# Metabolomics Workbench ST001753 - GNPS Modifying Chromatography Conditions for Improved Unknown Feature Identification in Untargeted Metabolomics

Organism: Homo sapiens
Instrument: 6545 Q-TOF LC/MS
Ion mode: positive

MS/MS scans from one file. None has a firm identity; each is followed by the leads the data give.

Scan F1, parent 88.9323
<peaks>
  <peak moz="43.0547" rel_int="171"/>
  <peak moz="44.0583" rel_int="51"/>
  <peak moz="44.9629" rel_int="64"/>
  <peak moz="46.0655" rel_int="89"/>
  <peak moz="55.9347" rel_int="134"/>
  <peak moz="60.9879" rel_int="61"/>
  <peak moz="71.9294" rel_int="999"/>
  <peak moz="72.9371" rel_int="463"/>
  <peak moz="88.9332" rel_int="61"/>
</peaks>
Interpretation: Reads as inorganic or metal-containing ion. Estimated probability 0.80.

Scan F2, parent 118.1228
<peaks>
  <peak moz="44.0500" rel_int="292" ion="C2H6N+ (C4H10O lost)"/>
  <peak moz="45.0342" rel_int="300" ion="C2H5O+ (C4H11N lost)"/>
  <peak moz="58.0654" rel_int="857" ion="C3H8N+ (C3H8O lost)"/>
  <peak moz="59.0733" rel_int="999"/>
  <peak moz="72.0812" rel_int="376" ion="C4H10N+ (C2H6O lost)"/>
  <peak moz="72.9370" rel_int="72"/>
  <peak moz="74.0969" rel_int="158" ion="C4H12N+ (C2H4O lost)"/>
  <peak moz="100.1124" rel_int="320" ion="C6H14N+ (H2O lost)"/>
  <peak moz="118.1219" rel_int="125" ion="C6H16NO+ precursor"/>
</peaks>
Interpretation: [M+H]+ of C6H15NO, probably N,N-Diethylethanolamine, CCN(CC)CCO. Class: Organonitrogen compounds. Estimated probability 0.80.
Possible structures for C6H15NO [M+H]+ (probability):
- N,N-Diethylethanolamine, CCN(CC)CCO 80%
- something else 20%

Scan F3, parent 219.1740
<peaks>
  <peak moz="41.0386" rel_int="82" ion="C3H5+ (C12H18O lost)"/>
  <peak moz="57.0701" rel_int="999" ion="C4H9+ (C11H14O lost)"/>
  <peak moz="57.9357" rel_int="67"/>
  <peak moz="67.0524" rel_int="92"/>
  <peak moz="82.9782" rel_int="89"/>
  <peak moz="97.1000" rel_int="59" ion="C7H13+ (C8H10O lost)"/>
  <peak moz="102.9536" rel_int="68"/>
  <peak moz="109.1021" rel_int="121"/>
  <peak moz="111.0798" rel_int="118" ion="C7H11O+ (C8H12 lost)"/>
  <peak moz="114.9771" rel_int="47"/>
  <peak moz="119.0838" rel_int="83"/>
  <peak moz="123.0782" rel_int="96"/>
  <peak moz="128.8693" rel_int="50"/>
  <peak moz="129.0204" rel_int="47"/>
  <peak moz="133.1036" rel_int="62"/>
  <peak moz="135.0780" rel_int="69"/>
  <peak moz="144.9037" rel_int="105"/>
  <peak moz="146.1084" rel_int="44"/>
  <peak moz="163.1080" rel_int="97"/>
  <peak moz="172.8604" rel_int="110"/>
  <peak moz="177.1279" rel_int="61" ion="C12H17O+ (C3H6 lost)"/>
  <peak moz="198.8751" rel_int="61"/>
  <peak moz="203.1443" rel_int="40"/>
  <peak moz="219.1705" rel_int="238"/>
</peaks>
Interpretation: C15H23O+; most likely C15H22O as [M+H]+. No structure assigned. Estimated probability 0.79.

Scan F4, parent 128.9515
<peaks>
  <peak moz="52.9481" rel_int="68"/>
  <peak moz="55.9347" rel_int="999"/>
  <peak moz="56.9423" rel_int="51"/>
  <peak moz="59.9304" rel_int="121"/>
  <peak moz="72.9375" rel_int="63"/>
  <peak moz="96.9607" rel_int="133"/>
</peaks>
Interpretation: Reads as inorganic or metal-containing ion. Estimated probability 0.80.

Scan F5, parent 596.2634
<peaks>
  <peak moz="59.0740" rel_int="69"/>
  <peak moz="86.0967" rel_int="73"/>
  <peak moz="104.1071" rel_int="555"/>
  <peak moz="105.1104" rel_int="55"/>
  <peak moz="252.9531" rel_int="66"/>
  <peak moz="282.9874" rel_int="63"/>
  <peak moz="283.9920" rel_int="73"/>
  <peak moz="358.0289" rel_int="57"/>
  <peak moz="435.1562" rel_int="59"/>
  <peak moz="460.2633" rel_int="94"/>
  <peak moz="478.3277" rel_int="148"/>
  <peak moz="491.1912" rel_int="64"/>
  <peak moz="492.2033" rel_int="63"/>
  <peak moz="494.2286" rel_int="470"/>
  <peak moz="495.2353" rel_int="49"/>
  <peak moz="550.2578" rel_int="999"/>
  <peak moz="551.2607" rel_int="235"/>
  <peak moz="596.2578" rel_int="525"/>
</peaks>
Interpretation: Mass differences fit CH2O2 to 550.2578. By mass alone: 104.1071 C5H14NO+, 86.0967 C5H12N+. Possible markers: 104.1071 (choline).

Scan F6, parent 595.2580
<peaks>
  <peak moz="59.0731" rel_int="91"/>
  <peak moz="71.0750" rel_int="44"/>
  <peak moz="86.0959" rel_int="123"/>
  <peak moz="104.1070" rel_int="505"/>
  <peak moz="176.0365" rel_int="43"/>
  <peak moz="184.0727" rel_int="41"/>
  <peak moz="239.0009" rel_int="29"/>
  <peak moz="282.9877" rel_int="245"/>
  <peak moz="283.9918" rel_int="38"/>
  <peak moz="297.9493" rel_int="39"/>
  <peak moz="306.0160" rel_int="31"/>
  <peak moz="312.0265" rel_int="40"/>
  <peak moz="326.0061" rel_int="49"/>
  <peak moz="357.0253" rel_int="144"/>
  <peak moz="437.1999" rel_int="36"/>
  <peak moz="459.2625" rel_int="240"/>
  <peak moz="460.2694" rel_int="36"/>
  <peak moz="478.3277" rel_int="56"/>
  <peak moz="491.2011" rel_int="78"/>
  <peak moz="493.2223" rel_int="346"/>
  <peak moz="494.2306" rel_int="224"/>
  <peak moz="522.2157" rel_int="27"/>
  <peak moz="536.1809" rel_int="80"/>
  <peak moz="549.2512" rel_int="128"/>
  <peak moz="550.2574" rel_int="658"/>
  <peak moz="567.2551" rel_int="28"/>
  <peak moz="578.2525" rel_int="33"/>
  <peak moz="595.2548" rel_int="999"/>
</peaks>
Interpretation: Mass differences fit CH2O2 to 549.2512. By mass alone: 104.1070 C5H14NO+, 86.0959 C5H12N+. Possible markers: 104.1070 (choline).

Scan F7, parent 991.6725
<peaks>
  <peak moz="104.1070" rel_int="54" ion="C5H14NO+"/>
  <peak moz="184.0723" rel_int="28" ion="C5H15NO4P+"/>
  <peak moz="478.3304" rel_int="12"/>
  <peak moz="496.3385" rel_int="245"/>
  <peak moz="497.3387" rel_int="17"/>
  <peak moz="599.4387" rel_int="27"/>
  <peak moz="991.6702" rel_int="999" ion="C48H101N2O14P2+ precursor"/>
</peaks>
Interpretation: Ion formula probably C48H101N2O14P2+. Class: Glycerophospholipids. Estimated probability 0.82.

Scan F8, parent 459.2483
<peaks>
  <peak moz="57.0699" rel_int="9" ion="C4H9+"/>
  <peak moz="71.0855" rel_int="6" ion="C5H11+"/>
  <peak moz="83.0866" rel_int="16"/>
  <peak moz="95.0835" rel_int="12"/>
  <peak moz="146.9812" rel_int="143" ion="C2H5NaO4P+"/>
  <peak moz="176.9903" rel_int="12"/>
  <peak moz="313.2722" rel_int="133" ion="C19H37O3+ (C2H4NaO4P lost)"/>
  <peak moz="314.2740" rel_int="9"/>
  <peak moz="415.2221" rel_int="21"/>
  <peak moz="459.2473" rel_int="999" ion="C21H41NaO7P+ precursor"/>
</peaks>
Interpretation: Tentatively C=COP(=O)(O)OCC(O)COC(=O)CCCCCCCCCCCCCCC or a related isomer (C21H41O7P, [M+Na]+). Class: Glycerophospholipids. Estimated probability 0.50.
Possible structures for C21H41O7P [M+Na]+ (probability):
- C=COP(=O)(O)OCC(O)COC(=O)CCCCCCCCCCCCCCC 25%
- CCCCCCCCCCCCCCCC(=O)OCC(O)COP1(=O)OCCO1 (in silico) 10%
- something else 65%
